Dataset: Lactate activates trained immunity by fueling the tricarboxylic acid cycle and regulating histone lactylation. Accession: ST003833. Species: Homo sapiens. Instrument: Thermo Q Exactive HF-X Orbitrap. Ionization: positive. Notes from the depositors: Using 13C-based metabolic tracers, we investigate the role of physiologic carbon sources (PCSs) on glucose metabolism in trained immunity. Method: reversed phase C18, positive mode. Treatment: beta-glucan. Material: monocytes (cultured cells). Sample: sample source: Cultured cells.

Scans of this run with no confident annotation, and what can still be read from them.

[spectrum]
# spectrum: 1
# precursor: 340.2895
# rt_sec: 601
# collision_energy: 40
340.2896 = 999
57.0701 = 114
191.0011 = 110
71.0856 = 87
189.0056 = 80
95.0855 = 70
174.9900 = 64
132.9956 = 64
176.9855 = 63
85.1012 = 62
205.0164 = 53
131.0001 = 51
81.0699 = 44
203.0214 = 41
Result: By mass alone: 95.0855 C7H11+, 85.1012 C6H13+, 81.0699 C6H9+, 71.0856 C5H11+, 57.0701 C4H9+. No confident formula. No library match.

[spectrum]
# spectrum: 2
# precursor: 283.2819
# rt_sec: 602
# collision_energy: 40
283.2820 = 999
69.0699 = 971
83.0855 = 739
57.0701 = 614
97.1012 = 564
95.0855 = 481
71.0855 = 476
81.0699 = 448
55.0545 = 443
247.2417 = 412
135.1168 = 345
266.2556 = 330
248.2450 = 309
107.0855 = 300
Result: Precursor loses NH3 to 266.2556, H2O + NH3 to 248.2450. By mass alone: 83.0855 C6H11+, 81.0699 C6H9+, 71.0855 C5H11+, 69.0699 C5H9+, 57.0701 C4H9+, 55.0545 C4H7+. No confident formula. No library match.

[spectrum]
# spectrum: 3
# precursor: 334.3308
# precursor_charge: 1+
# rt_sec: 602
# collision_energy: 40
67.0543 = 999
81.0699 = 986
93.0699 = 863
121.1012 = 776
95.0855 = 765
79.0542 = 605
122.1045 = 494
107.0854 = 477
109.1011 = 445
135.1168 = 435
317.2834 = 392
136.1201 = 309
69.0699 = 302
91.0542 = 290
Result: A weak lead: MG O-16:0, C19H40O3, [M+NH4]+. This ion alone may not settle the call. (p = 0.54).
Peak assignments: 135.1168 = C10H15+ | 121.1012 = C9H13+ | 109.1011 = C8H13+ | 107.0854 = C8H11+ | 95.0855 = C7H11+ | 93.0699 = C7H9+ | 81.0699 = C6H9+ | 79.0542 = C6H7+ | 69.0699 = C5H9+ | 67.0543 = C5H7+

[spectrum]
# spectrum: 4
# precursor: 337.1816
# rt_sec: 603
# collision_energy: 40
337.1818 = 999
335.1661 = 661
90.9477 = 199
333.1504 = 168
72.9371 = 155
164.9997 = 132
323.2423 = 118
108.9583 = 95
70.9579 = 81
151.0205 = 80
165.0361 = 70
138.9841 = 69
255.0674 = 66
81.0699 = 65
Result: By mass alone: 81.0699 C6H9+. No confident formula. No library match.

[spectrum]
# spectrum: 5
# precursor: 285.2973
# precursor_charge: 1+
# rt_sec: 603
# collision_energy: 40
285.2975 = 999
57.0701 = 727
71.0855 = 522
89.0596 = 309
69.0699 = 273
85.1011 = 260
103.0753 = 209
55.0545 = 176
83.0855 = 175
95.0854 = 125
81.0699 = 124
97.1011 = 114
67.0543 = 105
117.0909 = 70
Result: By mass alone: 85.1011 C6H13+, 83.0855 C6H11+, 81.0699 C6H9+, 71.0855 C5H11+, 69.0699 C5H9+, 67.0543 C5H7+, 57.0701 C4H9+, 55.0545 C4H7+. No confident formula. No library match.

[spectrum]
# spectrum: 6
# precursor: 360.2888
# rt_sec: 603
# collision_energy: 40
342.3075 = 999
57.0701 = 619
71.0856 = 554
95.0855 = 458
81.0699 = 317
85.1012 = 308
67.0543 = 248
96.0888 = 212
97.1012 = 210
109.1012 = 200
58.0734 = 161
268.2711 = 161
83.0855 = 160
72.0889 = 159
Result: Ion formula probably C23H38NO2+. (p = 0.54) The spectrum may be mixed.
Peak assignments: 109.1012 = C8H13+ | 97.1012 = C7H13+ | 95.0855 = C7H11+ | 85.1012 = C6H13+ | 83.0855 = C6H11+ | 81.0699 = C6H9+ | 71.0856 = C5H11+ | 67.0543 = C5H7+ | 57.0701 = C4H9+

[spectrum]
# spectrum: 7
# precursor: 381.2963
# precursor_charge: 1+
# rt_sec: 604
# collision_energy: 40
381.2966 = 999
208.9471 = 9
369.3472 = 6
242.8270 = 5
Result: Ion formula probably C21H42NaO4+. This ion alone may not settle the call.

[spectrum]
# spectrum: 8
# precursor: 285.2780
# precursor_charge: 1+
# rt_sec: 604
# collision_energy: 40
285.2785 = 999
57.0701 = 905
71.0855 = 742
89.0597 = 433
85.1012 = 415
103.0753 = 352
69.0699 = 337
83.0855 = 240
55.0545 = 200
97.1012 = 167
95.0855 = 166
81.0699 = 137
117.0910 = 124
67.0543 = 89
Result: [M+H]+ of C18H36O2; a weak lead is stearic acid, CCCCCCCCCCCCCCCCCC(=O)O or something close to it. Class: Fatty Acyls. (p = 0.51).
Peak assignments: 285.2785 = C18H37O2+ precursor | 117.0910 = C6H13O2+ | 103.0753 = C5H11O2+ | 97.1012 = C7H13+ | 95.0855 = C7H11+ | 85.1012 = C6H13+ | 83.0855 = C6H11+ | 81.0699 = C6H9+ | 71.0855 = C5H11+ | 69.0699 = C5H9+ | 67.0543 = C5H7+ | 57.0701 = C4H9+ | 55.0545 = C4H7+
Structure candidates for C18H36O2 [M+H]+, most likely first: stearic acid, CCCCCCCCCCCCCCCCCC(=O)O 0.51 | ethyl hexadecanoate, CCCCCCCCCCCCCCCC(=O)OCC 0.06 | not listed 0.43

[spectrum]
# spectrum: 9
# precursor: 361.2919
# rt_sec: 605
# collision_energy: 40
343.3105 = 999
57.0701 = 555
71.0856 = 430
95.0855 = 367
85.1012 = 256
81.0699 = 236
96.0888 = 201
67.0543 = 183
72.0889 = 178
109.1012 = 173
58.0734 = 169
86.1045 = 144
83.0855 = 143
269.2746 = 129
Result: By mass alone: 109.1012 C8H13+, 95.0855 C7H11+, 85.1012 C6H13+, 83.0855 C6H11+, 81.0699 C6H9+, 71.0856 C5H11+, 67.0543 C5H7+, 57.0701 C4H9+. No confident formula. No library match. The spectrum may be mixed.

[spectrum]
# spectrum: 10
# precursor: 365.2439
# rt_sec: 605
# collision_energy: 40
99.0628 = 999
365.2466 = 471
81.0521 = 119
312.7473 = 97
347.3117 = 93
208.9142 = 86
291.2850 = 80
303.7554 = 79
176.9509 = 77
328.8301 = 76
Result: The ion is C23H34NaO2+. This ion alone may not settle the call. The spectrum may be mixed.

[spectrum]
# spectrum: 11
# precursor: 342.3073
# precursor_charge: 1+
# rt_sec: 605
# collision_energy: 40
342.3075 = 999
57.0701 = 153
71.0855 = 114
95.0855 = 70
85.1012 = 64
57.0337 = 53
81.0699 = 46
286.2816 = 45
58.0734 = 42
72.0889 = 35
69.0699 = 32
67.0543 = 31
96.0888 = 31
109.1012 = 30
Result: Likely the lipid MG 18:0 (C21H42O4, [M+H-H2O]+). What was isolated is the M+1 isotope of that ion. (p = 0.72)

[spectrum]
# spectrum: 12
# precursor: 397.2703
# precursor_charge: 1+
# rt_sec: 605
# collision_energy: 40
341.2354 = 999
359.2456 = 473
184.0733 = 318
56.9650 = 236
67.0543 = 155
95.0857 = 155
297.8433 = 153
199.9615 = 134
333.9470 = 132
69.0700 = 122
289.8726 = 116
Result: By mass alone: 95.0857 C7H11+, 69.0700 C5H9+, 67.0543 C5H7+. No confident formula. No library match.

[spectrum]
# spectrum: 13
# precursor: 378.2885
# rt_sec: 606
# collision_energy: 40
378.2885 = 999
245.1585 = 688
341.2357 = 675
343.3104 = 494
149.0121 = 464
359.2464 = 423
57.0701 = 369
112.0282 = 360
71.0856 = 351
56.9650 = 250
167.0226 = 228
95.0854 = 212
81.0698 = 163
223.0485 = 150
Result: By mass alone: 95.0854 C7H11+, 81.0698 C6H9+, 71.0856 C5H11+, 57.0701 C4H9+. No confident formula. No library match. The spectrum may be mixed.

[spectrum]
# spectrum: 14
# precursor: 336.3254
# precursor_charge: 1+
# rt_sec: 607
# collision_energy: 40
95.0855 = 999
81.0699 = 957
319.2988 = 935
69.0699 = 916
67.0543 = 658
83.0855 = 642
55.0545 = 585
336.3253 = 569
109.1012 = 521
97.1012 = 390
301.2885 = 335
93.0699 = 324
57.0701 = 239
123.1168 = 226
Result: A weak lead: FA 22:2 amide, C22H41NO, [M+H]+. (p = 0.92).
Peak assignments: 336.3253 = C22H42NO+ precursor | 319.2988 = C22H39O+ | 301.2885 = C22H37+ | 123.1168 = C9H15+ | 109.1012 = C8H13+ | 97.1012 = C7H13+ | 95.0855 = C7H11+ | 93.0699 = C7H9+ | 83.0855 = C6H11+ | 81.0699 = C6H9+ | 69.0699 = C5H9+ | 67.0543 = C5H7+ | 57.0701 = C4H9+ | 55.0545 = C4H7+

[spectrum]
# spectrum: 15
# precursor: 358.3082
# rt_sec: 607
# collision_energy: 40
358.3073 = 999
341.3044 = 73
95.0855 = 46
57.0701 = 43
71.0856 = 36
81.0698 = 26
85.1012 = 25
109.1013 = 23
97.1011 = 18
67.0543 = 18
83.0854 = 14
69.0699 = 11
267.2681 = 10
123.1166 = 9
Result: By mass alone: 123.1166 C9H15+, 109.1013 C8H13+, 97.1011 C7H13+, 95.0855 C7H11+, 85.1012 C6H13+, 83.0854 C6H11+, 81.0698 C6H9+, 71.0856 C5H11+, 69.0699 C5H9+, 67.0543 C5H7+, 57.0701 C4H9+. No confident formula. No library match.

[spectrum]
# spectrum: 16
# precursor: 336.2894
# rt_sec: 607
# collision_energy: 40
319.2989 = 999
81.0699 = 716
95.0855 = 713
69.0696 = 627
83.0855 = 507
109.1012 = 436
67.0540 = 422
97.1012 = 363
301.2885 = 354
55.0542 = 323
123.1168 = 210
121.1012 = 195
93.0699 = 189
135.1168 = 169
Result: The ion is C21H38NO2+. (p = 0.96) The spectrum may be mixed.
Peak assignments: 135.1168 = C10H15+ | 123.1168 = C9H15+ | 121.1012 = C9H13+ | 109.1012 = C8H13+ | 97.1012 = C7H13+ | 95.0855 = C7H11+ | 93.0699 = C7H9+ | 83.0855 = C6H11+ | 81.0699 = C6H9+ | 69.0696 = C5H9+ | 67.0540 = C5H7+ | 55.0542 = C4H7+

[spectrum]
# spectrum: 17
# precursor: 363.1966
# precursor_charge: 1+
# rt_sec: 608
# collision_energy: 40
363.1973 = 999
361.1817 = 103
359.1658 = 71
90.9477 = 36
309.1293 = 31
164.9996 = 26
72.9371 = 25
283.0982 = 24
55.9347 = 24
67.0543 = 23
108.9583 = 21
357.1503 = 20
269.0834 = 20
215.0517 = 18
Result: By mass alone: 67.0543 C5H7+. No confident formula. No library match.

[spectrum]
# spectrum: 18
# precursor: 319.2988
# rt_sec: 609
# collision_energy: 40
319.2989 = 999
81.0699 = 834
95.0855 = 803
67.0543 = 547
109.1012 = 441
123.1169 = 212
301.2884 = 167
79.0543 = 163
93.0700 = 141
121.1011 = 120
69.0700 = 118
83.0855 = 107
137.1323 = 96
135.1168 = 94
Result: Ion C22H39O+, likely [M+H-H2O]+ of C22H40O2; structure open. Class: Fatty Acyls. (p = 0.84) The spectrum may be mixed.
Peak assignments: 319.2989 = C22H39O+ precursor | 301.2884 = C22H37+ | 137.1323 = C10H17+ | 135.1168 = C10H15+ | 123.1169 = C9H15+ | 121.1011 = C9H13+ | 109.1012 = C8H13+ | 95.0855 = C7H11+ | 93.0700 = C7H9+ | 83.0855 = C6H11+ | 81.0699 = C6H9+ | 79.0543 = C6H7+ | 69.0700 = C5H9+ | 67.0543 = C5H7+

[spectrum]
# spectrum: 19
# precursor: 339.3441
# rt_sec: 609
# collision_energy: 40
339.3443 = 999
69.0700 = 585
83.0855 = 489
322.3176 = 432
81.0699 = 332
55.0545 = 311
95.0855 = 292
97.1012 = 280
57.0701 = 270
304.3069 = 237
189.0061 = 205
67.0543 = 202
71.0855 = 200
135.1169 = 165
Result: Precursor loses NH3 to 322.3176, H2O + NH3 to 304.3069. By mass alone: 135.1169 C10H15+, 97.1012 C7H13+, 95.0855 C7H11+, 83.0855 C6H11+, 81.0699 C6H9+, 71.0855 C5H11+, 69.0700 C5H9+, 67.0543 C5H7+, 57.0701 C4H9+, 55.0545 C4H7+. No confident formula. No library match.

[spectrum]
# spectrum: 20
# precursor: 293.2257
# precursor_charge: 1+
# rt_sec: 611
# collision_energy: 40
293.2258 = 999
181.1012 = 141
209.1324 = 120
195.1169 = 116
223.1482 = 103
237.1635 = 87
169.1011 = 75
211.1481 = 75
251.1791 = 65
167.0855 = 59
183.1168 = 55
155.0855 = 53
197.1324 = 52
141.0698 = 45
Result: Ion formula probably C22H29+. (p = 0.54).
Peak assignments: 293.2258 = C22H29+ precursor | 251.1791 = C19H23+ | 237.1635 = C18H21+ | 223.1482 = C17H19+ | 211.1481 = C16H19+ | 209.1324 = C16H17+ | 197.1324 = C15H17+ | 195.1169 = C15H15+ | 183.1168 = C14H15+ | 181.1012 = C14H13+ | 169.1011 = C13H13+ | 167.0855 = C13H11+ | 155.0855 = C12H11+ | 141.0698 = C11H9+

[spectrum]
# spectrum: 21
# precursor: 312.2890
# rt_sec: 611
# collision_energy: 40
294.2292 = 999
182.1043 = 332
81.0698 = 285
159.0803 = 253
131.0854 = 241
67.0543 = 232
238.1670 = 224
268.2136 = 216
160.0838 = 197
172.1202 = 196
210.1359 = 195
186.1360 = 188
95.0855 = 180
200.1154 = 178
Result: Ion formula probably C19H38NO2+. The spectrum may be mixed.

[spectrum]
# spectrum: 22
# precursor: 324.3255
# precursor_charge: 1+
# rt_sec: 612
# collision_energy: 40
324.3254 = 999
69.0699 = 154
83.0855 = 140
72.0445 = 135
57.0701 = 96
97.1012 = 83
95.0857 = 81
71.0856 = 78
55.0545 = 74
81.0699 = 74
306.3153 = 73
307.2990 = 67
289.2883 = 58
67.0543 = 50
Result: Likely the lipid FA 21:1 amide (C21H41NO, [M+H]+). (p = 0.73).
Peak assignments: 324.3254 = C21H42NO+ precursor | 307.2990 = C21H39O+ | 306.3153 = C21H40N+ | 289.2883 = C21H37+ | 97.1012 = C7H13+ | 95.0857 = C7H11+ | 83.0855 = C6H11+ | 81.0699 = C6H9+ | 72.0445 = C3H6NO+ | 71.0856 = C5H11+ | 69.0699 = C5H9+ | 67.0543 = C5H7+ | 57.0701 = C4H9+ | 55.0545 = C4H7+

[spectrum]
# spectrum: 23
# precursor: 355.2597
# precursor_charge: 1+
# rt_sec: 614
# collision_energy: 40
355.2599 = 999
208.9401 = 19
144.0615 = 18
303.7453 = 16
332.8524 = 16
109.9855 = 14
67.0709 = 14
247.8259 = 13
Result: The ion is C22H36NaO2+. This ion alone may not settle the call.

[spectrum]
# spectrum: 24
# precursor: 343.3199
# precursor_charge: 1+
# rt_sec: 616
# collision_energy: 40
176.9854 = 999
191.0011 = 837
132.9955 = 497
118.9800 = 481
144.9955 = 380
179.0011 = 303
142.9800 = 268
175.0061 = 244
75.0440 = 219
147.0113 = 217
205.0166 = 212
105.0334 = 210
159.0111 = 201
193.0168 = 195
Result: By mass alone: 75.0440 C3H7O2+. No confident formula. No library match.

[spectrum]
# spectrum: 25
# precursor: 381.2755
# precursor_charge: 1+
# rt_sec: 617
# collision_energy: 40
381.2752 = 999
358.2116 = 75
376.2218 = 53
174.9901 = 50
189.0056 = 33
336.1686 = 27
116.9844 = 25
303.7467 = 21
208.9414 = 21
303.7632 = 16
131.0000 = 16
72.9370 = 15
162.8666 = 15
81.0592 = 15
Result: Ion formula probably C24H38NaO2+. This ion alone may not settle the call.

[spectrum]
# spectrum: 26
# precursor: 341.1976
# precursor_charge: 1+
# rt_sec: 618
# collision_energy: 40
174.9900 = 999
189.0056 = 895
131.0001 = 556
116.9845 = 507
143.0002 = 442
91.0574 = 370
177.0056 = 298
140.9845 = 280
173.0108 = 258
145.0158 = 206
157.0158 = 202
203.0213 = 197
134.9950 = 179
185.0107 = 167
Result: No confident formula. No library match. The spectrum may be mixed.

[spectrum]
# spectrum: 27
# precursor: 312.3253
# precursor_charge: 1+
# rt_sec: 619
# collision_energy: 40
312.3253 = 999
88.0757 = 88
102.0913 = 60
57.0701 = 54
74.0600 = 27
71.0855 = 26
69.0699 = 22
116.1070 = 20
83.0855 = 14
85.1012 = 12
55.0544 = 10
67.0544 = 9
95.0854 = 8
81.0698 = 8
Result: [M+H]+ of C20H41NO; a weak lead is Icosanamide, CCCCCCCCCCCCCCCCCCCC(N)=O or something close to it. Class: Fatty Acyls. (p = 0.53).
Peak assignments: 312.3253 = C20H42NO+ precursor | 116.1070 = C6H14NO+ | 102.0913 = C5H12NO+ | 95.0854 = C7H11+ | 88.0757 = C4H10NO+ | 85.1012 = C6H13+ | 83.0855 = C6H11+ | 81.0698 = C6H9+ | 74.0600 = C3H8NO+ | 71.0855 = C5H11+ | 69.0699 = C5H9+ | 67.0544 = C5H7+ | 57.0701 = C4H9+ | 55.0544 = C4H7+
Structure candidates for C20H41NO [M+H]+, most likely first: Icosanamide, CCCCCCCCCCCCCCCCCCCC(N)=O 0.35 | not listed 0.65

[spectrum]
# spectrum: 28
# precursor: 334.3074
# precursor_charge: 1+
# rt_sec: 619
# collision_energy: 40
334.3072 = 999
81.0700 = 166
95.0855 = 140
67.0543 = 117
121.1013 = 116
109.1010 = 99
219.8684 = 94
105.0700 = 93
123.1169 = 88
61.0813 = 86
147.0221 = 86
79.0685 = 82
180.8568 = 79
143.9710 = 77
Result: [M+Na]+ of C20H41NO; a weak lead is Icosanamide, CCCCCCCCCCCCCCCCCCCC(N)=O or something close to it. Class: Fatty Acyls. This ion alone may not settle the call. (p = 0.52).
Peak assignments: 334.3072 = C20H41NNaO+ precursor | 123.1169 = C9H15+ | 121.1013 = C9H13+ | 109.1010 = C8H13+ | 95.0855 = C7H11+ | 81.0700 = C6H9+ | 67.0543 = C5H7+

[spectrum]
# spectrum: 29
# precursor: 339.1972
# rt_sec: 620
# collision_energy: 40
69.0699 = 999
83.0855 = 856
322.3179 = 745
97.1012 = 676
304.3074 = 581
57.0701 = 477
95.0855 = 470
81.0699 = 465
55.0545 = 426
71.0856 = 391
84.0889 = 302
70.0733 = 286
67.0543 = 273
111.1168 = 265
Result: By mass alone: 111.1168 C8H15+, 97.1012 C7H13+, 95.0855 C7H11+, 83.0855 C6H11+, 81.0699 C6H9+, 71.0856 C5H11+, 69.0699 C5H9+, 67.0543 C5H7+, 57.0701 C4H9+, 55.0545 C4H7+. No confident formula. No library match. The spectrum may be mixed.
